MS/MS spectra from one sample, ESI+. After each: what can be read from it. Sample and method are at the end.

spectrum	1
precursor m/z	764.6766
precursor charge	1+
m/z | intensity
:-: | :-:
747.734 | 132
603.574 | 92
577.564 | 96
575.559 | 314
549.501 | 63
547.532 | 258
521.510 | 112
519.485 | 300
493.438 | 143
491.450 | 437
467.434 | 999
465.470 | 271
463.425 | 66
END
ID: Composition C47H90NO6+; not identified further. This scan alone may not settle the call. It comes off at 1571 s.

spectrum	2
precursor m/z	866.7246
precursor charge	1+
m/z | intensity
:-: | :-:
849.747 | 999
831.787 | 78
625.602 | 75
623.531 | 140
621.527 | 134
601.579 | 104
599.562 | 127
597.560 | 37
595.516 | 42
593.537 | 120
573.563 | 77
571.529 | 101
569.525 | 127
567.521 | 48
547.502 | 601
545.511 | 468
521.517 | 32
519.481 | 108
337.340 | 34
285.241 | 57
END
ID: Tentative composition C55H96NO6+. It comes off at 1574 s.

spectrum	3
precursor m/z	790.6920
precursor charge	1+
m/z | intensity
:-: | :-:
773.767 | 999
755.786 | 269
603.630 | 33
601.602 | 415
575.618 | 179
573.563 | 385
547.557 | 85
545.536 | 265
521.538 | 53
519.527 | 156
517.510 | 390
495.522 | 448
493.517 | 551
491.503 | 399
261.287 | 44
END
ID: Tentative composition C49H92NO6+. It comes off at 1573 s.

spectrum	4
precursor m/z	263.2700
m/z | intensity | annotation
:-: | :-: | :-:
132.139 | 999 | C7H18NO+ (loss of C7H17NO)
END
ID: Tentative composition C14H35N2O2+. It comes off at 1545 s.

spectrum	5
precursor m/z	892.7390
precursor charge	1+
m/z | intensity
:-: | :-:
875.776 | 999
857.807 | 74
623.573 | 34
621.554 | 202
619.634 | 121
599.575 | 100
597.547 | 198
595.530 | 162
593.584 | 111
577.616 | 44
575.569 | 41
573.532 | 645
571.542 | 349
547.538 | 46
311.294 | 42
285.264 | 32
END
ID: Tentative composition C57H98NO6+. It comes off at 1576 s.

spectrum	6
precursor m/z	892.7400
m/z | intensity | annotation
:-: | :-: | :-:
875.822 | 630 | 
857.820 | 50 | 
647.597 | 158 | C42H79O4+
621.601 | 50 | 
619.601 | 107 | C41H79O3+
599.615 | 31 | 
597.577 | 54 | 
595.579 | 109 | C42H75O+
593.603 | 47 | C43H77+
573.544 | 208 | C35H73O5+
571.558 | 172 | 
547.547 | 999 | C37H71O2+
545.585 | 38 | 
311.264 | 55 | 
285.283 | 34 | 
END
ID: Tentative composition C57H98NO6+. It comes off at 1586 s.

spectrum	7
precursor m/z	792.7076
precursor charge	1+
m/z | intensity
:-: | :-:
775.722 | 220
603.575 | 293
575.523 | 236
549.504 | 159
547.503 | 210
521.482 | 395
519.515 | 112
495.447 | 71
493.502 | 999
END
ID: Tentative composition C49H94NO6+. It comes off at 1597 s.

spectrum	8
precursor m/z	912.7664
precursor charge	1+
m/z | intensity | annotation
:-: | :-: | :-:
603.537 | 42 | C39H71O4+
601.520 | 999 | C39H69O4+
599.519 | 32 | 
339.290 | 42 | C21H39O3+
337.274 | 34 | 
265.254 | 59 | C18H33O+
263.237 | 64 | C18H31O+
184.074 | 55 | 
149.134 | 38 | 
135.117 | 59 | C10H15+
123.117 | 55 | C9H15+
121.102 | 60 | C9H13+
109.101 | 71 | C8H13+
95.086 | 94 | C7H11+
END
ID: Tentative composition C57H102NO7+. It comes off at 1583 s.

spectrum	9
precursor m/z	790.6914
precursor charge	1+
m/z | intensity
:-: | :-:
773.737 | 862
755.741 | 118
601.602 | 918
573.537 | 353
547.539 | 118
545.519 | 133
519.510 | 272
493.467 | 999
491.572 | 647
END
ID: Composition C49H92NO6+; not identified further. This scan alone may not settle the call. It comes off at 1565 s.

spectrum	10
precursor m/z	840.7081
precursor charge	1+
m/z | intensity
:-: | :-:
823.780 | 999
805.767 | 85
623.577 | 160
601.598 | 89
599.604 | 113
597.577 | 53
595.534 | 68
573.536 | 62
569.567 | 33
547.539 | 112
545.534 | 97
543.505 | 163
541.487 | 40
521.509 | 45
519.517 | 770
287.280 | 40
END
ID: Tentative composition C53H94NO6+. This scan alone may not settle the call. It comes off at 1562 s.

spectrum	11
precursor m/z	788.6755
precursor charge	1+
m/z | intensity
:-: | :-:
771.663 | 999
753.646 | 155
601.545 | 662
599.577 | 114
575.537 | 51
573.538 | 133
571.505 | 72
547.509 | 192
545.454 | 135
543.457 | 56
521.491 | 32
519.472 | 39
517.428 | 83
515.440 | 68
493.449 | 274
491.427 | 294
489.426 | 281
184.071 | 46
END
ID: Tentative composition C49H90NO6+. It comes off at 1546 s.

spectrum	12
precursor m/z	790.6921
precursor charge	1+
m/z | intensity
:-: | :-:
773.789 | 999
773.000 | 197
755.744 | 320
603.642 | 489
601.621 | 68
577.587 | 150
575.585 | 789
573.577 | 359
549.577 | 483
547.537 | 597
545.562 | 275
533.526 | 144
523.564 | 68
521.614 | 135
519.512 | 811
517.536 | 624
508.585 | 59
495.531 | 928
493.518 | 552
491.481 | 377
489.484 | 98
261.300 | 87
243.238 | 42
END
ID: Tentative composition C49H92NO6+. It comes off at 1583 s.

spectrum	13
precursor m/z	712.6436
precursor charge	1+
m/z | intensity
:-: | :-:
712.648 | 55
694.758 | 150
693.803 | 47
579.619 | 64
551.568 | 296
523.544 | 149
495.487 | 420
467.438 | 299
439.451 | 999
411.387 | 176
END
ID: Tentative composition C43H86NO6+. It comes off at 1566 s.

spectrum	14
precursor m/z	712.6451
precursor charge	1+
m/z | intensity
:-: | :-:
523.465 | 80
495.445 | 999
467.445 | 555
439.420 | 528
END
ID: Tentative composition C43H86NO6+. It comes off at 1555 s.

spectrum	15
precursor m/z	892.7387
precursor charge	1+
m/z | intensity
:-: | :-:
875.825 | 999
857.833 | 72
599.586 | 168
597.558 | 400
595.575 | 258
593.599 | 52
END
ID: Tentative composition C57H98NO6+. Some main peaks are unassigned, so the spectrum may be mixed. It comes off at 1567 s.

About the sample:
Instrument: LTQ Velos ETD
This injection: method: LC-MS/MS lipidomics positive mode; run type: pooled QC
Data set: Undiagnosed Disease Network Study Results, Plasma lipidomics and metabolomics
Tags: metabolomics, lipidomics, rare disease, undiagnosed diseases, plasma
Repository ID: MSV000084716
